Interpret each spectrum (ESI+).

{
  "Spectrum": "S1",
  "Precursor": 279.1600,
  "peaks": [[95.0856,50,"C7H11+"],[97.1011,50,"C7H13+"],[109.1011,49,"C8H13+"],[111.0804,80,"C7H11O+"],[111.1167,44,"C8H15+"],[123.1167,35],[139.1116,38],[149.0232,1000,"C8H5O3+"],[153.1272,42,"C10H17O+"],[261.2572,101]]
}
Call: C16H23O4+; most likely C16H22O4 as [M+H]+. No structure assigned. Class: Benzene and substituted derivatives. Estimated probability 0.86. RT = 26.6 min

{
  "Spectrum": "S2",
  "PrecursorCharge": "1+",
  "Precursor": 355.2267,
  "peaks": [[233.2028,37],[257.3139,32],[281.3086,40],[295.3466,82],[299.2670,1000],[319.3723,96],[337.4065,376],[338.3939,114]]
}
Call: Best ion formula, uncertain: C23H31O3+. A better scan would help confirm this. Much of the strong signal is not assigned to this ion. RT = 26.7 min

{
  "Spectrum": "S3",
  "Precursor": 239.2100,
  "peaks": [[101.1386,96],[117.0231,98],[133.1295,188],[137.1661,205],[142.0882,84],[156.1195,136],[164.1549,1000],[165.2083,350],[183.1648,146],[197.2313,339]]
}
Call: Composition C14H27N2O+; not identified further. A better scan would help confirm this. RT = 26.7 min

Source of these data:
Sample origin: Homo sapiens
MS platform: LTQ Orbitrap Velos
Treatment: icMERS-CoV infection
Method: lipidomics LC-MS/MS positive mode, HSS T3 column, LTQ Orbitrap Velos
Material: primary human airway epithelial cells
Time: 24 h
Study: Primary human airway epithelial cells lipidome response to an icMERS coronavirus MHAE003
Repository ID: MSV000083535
